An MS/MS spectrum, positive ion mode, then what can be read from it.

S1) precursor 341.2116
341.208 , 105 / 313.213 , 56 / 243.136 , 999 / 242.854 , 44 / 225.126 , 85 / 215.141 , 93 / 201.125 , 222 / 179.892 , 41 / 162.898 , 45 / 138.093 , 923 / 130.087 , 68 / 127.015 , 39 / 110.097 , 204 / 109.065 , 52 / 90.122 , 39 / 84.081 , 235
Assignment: By mass alone: 110.097 C7H12N+, 84.081 C5H10N+. Commonly read as 84.081 (lysine or pipecolate immonium), though other structures fit. Eluted at 321 s.

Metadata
Species: Mus musculus
Mass spectrometer: Q Exactive
Title: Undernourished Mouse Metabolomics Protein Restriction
